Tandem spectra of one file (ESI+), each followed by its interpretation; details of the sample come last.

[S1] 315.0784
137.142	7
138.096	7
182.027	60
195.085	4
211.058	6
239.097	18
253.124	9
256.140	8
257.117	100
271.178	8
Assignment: Ion formula probably C10H16N2NaO8+. A better scan would help confirm this. Some main peaks are unassigned, so the spectrum may be mixed. Retention 1.9 min.

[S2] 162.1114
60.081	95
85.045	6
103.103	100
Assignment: Ion formula probably C7H16NO3+. Some main peaks are unassigned, so the spectrum may be mixed. Retention 1.9 min.

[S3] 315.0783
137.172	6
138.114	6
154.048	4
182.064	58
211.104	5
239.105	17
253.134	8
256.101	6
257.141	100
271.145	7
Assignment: Ion formula probably C10H16N2NaO8+. A better scan would help confirm this. Some main peaks are unassigned, so the spectrum may be mixed. Retention 1.9 min.

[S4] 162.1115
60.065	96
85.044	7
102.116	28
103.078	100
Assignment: Ion formula probably C7H16NO3+. A better scan would help confirm this. Some main peaks are unassigned, so the spectrum may be mixed. Retention 1.9 min.

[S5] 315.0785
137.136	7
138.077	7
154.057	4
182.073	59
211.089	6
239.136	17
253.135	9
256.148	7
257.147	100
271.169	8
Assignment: Ion formula probably C10H16N2NaO8+. A better scan would help confirm this. Some main peaks are unassigned, so the spectrum may be mixed. Retention 1.9 min.

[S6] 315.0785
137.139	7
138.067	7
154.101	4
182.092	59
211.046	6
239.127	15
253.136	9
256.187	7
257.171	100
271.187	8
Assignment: Ion formula probably C10H16N2NaO8+. A better scan would help confirm this. Some main peaks are unassigned, so the spectrum may be mixed. Retention 1.9 min.

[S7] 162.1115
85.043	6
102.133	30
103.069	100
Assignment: Ion formula probably C7H16NO3+. Some main peaks are unassigned, so the spectrum may be mixed. Retention 1.9 min.

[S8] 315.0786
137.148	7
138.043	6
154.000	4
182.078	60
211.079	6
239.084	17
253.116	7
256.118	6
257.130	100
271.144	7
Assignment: The ion is C10H16N2NaO8+. A better scan would help confirm this. Some main peaks are unassigned, so the spectrum may be mixed. Retention 2.0 min.

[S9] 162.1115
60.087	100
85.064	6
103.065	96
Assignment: Ion formula probably C7H16NO3+. A better scan would help confirm this. Some main peaks are unassigned, so the spectrum may be mixed. Retention 2.0 min.

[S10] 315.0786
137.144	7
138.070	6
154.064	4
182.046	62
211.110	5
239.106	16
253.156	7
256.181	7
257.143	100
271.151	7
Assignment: The ion is C10H16N2NaO8+. A better scan would help confirm this. Some main peaks are unassigned, so the spectrum may be mixed. Retention 2.0 min.

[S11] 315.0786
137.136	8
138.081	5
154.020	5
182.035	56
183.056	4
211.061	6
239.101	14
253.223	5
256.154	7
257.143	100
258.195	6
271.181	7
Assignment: Ion formula probably C10H16N2NaO8+. A better scan would help confirm this. Some main peaks are unassigned, so the spectrum may be mixed. Retention 2.0 min.

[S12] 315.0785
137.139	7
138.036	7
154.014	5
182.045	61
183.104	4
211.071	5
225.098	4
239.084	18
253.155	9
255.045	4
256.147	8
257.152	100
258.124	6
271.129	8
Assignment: Ion formula probably C10H16N2NaO8+. A better scan would help confirm this. Some main peaks are unassigned, so the spectrum may be mixed. Retention 2.0 min.

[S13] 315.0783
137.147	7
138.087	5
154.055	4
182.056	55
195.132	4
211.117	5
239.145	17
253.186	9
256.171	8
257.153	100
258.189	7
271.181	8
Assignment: Ion formula probably C10H16N2NaO8+. A better scan would help confirm this. Some main peaks are unassigned, so the spectrum may be mixed. Retention 2.0 min.

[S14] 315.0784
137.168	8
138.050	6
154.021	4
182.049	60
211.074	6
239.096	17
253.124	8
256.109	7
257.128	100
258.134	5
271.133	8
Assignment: Ion formula probably C10H16N2NaO8+. A better scan would help confirm this. Some main peaks are unassigned, so the spectrum may be mixed. Retention 2.0 min.

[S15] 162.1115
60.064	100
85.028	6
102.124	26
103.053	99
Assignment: Ion formula probably C7H16NO3+. A better scan would help confirm this. Some main peaks are unassigned, so the spectrum may be mixed. Retention 2.0 min.

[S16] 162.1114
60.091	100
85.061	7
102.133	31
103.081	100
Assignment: Ion formula probably C7H16NO3+. A better scan would help confirm this. Some main peaks are unassigned, so the spectrum may be mixed. Retention 2.0 min.

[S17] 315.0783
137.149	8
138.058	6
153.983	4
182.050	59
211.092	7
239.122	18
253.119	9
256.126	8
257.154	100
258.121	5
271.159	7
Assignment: Ion formula probably C10H16N2NaO8+. A better scan would help confirm this. Some main peaks are unassigned, so the spectrum may be mixed. Retention 2.0 min.

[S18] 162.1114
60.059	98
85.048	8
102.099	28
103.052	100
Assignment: Ion formula probably C7H16NO3+. A better scan would help confirm this. Some main peaks are unassigned, so the spectrum may be mixed. Retention 2.1 min.

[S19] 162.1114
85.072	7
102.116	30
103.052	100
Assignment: Ion formula probably C7H16NO3+. A better scan would help confirm this. Some main peaks are unassigned, so the spectrum may be mixed. Retention 2.1 min.

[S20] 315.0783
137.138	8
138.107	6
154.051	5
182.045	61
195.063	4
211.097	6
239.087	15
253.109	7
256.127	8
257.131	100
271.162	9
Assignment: Ion formula probably C10H16N2NaO8+. A better scan would help confirm this. Some main peaks are unassigned, so the spectrum may be mixed. Retention 2.1 min.

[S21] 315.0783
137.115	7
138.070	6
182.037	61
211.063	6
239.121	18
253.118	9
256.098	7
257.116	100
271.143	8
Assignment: Ion formula probably C10H16N2NaO8+. A better scan would help confirm this. Some main peaks are unassigned, so the spectrum may be mixed. Retention 2.1 min.

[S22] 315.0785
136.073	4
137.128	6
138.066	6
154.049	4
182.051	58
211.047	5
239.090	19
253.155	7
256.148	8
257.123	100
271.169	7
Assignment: Ion formula probably C10H16N2NaO8+. A better scan would help confirm this. Some main peaks are unassigned, so the spectrum may be mixed. Retention 2.1 min.

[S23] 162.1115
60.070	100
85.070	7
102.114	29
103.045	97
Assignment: Ion formula probably C7H16NO3+. A better scan would help confirm this. Some main peaks are unassigned, so the spectrum may be mixed. Retention 2.1 min.

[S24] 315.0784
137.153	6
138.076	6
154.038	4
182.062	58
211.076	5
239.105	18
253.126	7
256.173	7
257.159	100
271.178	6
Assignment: Ion formula probably C10H16N2NaO8+. A better scan would help confirm this. Some main peaks are unassigned, so the spectrum may be mixed. Retention 2.1 min.

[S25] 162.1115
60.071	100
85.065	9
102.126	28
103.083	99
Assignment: Ion formula probably C7H16NO3+. A better scan would help confirm this. Some main peaks are unassigned, so the spectrum may be mixed. Retention 2.1 min.

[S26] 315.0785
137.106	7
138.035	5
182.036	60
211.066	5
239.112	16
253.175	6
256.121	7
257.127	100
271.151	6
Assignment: Ion formula probably C10H16N2NaO8+. A better scan would help confirm this. Some main peaks are unassigned, so the spectrum may be mixed. Retention 2.1 min.

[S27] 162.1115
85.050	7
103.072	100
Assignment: Ion formula probably C7H16NO3+. A better scan would help confirm this. Some main peaks are unassigned, so the spectrum may be mixed. Retention 2.1 min.

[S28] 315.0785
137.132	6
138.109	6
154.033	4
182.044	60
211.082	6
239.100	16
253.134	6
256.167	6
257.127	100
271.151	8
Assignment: Ion formula probably C10H16N2NaO8+. Some main peaks are unassigned, so the spectrum may be mixed. Retention 2.1 min.

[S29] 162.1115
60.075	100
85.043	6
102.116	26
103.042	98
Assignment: Ion formula probably C7H16NO3+. Some main peaks are unassigned, so the spectrum may be mixed. Retention 2.1 min.

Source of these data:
Organism: Homo sapiens
Mass spectrometer: LTQ Orbitrap Velos (Thermo Scientific)
Study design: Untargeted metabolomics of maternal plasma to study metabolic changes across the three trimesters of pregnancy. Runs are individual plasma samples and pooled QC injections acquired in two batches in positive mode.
Material: maternal plasma
Study: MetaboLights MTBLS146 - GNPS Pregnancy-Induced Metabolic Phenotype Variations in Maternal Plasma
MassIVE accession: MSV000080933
